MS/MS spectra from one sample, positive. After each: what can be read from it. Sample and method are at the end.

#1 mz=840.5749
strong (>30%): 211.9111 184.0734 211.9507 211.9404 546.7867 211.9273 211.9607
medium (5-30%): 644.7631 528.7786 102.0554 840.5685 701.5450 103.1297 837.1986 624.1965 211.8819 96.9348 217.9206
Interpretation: Tentative composition C46H83NO10P+. Some main peaks are unassigned, so the spectrum may be mixed. Retention 9.5 min.

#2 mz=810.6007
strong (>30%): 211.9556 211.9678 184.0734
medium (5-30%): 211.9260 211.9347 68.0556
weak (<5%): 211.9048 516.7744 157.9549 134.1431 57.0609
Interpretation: Ion formula C46H85NO8P+; adduct and structure open. This scan alone may not settle the call. Some main peaks are unassigned, so the spectrum may be mixed. Retention 8.2 min.

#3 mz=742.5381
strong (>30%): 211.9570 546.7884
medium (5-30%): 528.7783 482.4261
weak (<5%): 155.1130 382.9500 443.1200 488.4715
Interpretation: Tentative composition C41H77NO8P+. This scan alone may not settle the call. Retention 8.5 min.

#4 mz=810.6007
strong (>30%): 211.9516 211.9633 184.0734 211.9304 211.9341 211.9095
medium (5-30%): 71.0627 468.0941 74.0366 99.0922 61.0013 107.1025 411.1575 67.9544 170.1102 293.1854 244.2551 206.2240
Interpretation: Ion formula C46H85NO8P+; adduct and structure open. This scan alone may not settle the call. Some main peaks are unassigned, so the spectrum may be mixed. Retention 8.6 min.

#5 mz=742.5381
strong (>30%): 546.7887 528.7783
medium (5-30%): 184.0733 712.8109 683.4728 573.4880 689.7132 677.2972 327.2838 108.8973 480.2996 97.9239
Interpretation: Tentative composition C41H77NO8P+. Some main peaks are unassigned, so the spectrum may be mixed. Retention 9.0 min.

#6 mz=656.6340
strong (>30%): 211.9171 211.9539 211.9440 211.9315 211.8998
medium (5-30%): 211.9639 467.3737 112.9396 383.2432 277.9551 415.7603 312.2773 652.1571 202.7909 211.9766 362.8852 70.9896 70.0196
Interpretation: Reads as inorganic or metal-containing ion. Retention 9.5 min.

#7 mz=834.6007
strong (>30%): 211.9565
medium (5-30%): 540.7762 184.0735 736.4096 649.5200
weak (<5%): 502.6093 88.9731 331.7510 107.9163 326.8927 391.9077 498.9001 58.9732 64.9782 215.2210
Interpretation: Ion formula C48H85NO8P+; adduct and structure open. Some main peaks are unassigned, so the spectrum may be mixed. Retention 8.9 min.

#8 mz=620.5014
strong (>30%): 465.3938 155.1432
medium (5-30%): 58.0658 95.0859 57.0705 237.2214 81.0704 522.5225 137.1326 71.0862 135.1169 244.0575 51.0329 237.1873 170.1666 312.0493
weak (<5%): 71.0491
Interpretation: Ranked ion formulas (unconfirmed): C34H71NO6P+, score 0.61. Top candidate: [M+H]+ of C34H70NO6P. Under C34H71NO6P+: peaks explained: 237.2214 C16H29O+, 155.1432 C10H19O+, 137.1326 C10H17+, 135.1169 C10H15+, 95.0859 C7H11+, 81.0704 C6H9+, 71.0862 C5H11+, 71.0491 C4H7O+, 58.0658 C3H8N+, 57.0705 C4H9+. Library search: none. Retention 8.4 min.

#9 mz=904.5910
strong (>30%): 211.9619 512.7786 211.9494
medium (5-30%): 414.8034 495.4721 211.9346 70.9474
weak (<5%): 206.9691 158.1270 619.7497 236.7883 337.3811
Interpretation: Tentative composition C47H87NO13P+. Some main peaks are unassigned, so the spectrum may be mixed. Retention 8.3 min.

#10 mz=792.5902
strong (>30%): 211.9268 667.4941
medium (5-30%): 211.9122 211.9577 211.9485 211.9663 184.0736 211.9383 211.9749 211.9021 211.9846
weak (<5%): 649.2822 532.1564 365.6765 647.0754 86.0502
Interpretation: Tentative composition C46H83NO7P+. Some main peaks are unassigned, so the spectrum may be mixed. Retention 7.9 min.

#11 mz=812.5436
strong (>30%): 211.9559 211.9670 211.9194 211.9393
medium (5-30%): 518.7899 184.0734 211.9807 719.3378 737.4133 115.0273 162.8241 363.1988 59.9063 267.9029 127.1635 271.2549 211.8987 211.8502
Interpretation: Tentative composition C44H79NO10P+. This scan alone may not settle the call. Some main peaks are unassigned, so the spectrum may be mixed. Retention 8.0 min.

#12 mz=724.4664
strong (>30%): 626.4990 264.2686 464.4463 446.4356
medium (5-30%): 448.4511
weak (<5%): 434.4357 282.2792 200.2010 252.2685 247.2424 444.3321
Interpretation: Probably SHexCer 30:1;O2, C36H69NO11S, as [M+H]+. Retention 8.0 min.
Assigned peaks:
- 626.4990 C36H68NO7+ (loss of H2O4S)
- 464.4463 C30H58NO2+
- 448.4511 C30H58NO+
- 446.4356 C30H56NO+
- 434.4357 C29H56NO+
- 264.2686 C18H34N+

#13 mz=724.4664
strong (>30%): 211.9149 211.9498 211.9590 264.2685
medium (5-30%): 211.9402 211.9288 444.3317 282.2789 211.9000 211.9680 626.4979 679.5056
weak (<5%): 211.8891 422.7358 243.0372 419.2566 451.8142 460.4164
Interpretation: Tentative composition C36H70NO11S+. Some main peaks are unassigned, so the spectrum may be mixed. Retention 9.3 min.

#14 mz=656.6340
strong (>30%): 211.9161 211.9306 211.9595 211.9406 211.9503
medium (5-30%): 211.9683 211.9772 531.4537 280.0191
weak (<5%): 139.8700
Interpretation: Reads as inorganic or metal-containing ion. This scan alone may not settle the call. Retention 7.9 min.

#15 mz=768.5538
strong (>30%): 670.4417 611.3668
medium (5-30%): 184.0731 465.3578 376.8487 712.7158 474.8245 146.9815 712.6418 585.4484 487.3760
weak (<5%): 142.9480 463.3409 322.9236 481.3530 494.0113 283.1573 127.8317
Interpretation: Tentative composition C43H79NO8P+. Retention 8.2 min.

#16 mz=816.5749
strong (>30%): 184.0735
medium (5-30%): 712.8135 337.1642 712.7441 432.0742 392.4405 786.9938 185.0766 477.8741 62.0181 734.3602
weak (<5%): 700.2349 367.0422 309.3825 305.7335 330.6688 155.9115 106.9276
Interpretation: Probably PC 36:3;O2, C44H82NO10P, as [M+H]+. Retention 9.3 min.
Assigned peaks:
- 337.1642 C18H25O6+

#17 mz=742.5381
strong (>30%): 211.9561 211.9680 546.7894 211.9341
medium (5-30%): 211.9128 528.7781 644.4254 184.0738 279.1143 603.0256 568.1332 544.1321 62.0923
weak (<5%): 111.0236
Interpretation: Tentative composition C41H77NO8P+. This scan alone may not settle the call. Some main peaks are unassigned, so the spectrum may be mixed. Retention 8.1 min.

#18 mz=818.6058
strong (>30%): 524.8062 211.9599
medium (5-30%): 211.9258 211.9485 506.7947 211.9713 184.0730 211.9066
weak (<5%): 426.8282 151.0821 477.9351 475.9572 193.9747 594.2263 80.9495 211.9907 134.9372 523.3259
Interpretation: Tentative composition C48H85NO7P+. The call may need more than this one scan. Some main peaks are unassigned, so the spectrum may be mixed. Retention 8.2 min.

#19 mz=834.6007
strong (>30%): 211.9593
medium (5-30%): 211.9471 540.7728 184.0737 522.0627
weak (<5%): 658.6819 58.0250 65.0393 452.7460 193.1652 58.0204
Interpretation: Tentatively the lipid PC 40:6 (C48H84NO8P, [M+H]+). This scan alone may not settle the call. Retention 8.5 min.

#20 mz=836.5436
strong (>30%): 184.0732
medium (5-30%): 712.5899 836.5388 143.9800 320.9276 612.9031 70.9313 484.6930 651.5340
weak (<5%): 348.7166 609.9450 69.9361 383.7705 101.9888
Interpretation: Likely formula C46H78NO10P ([M+H]+, ion C46H79NO10P+). Class: Glycerophospholipids. Retention 9.5 min.
Assigned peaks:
- 836.5388 C46H79NO10P+ precursor
- 712.5899 C45H78NO5+

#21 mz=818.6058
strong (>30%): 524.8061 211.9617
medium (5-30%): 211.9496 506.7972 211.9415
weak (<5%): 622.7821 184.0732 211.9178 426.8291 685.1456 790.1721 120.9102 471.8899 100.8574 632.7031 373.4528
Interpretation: Tentative composition C48H85NO7P+. The call may need more than this one scan. Some main peaks are unassigned, so the spectrum may be mixed. Retention 8.6 min.

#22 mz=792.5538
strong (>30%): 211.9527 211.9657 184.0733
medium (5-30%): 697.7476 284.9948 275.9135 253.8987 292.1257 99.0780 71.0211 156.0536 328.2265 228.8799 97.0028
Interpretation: Tentative composition C45H79NO8P+. Some main peaks are unassigned, so the spectrum may be mixed. Retention 8.4 min.

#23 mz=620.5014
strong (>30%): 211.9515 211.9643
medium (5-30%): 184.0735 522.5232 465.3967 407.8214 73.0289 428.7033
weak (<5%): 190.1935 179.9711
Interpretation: Tentative composition C34H71NO6P+. Some main peaks are unassigned, so the spectrum may be mixed. Retention 8.8 min.

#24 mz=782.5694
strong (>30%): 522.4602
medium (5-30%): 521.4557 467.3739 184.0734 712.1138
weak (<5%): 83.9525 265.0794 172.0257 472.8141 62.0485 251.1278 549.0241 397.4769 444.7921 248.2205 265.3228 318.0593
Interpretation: Ion formula C44H81NO8P+; adduct and structure open. Retention 9.4 min.

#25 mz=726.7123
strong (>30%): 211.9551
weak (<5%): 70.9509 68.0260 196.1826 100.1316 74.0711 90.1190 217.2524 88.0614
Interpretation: Tentative composition C49H92NO2+. Some main peaks are unassigned, so the spectrum may be mixed. Retention 9.0 min.

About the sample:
Source: Saccharomyces cerevisiae
Mass spectrometer: Q Exactive
This injection: material: yeast lipid extract spiked with target lipid standards; method: LC-MS PRM, Q Exactive HF, C18 reverse phase
Project: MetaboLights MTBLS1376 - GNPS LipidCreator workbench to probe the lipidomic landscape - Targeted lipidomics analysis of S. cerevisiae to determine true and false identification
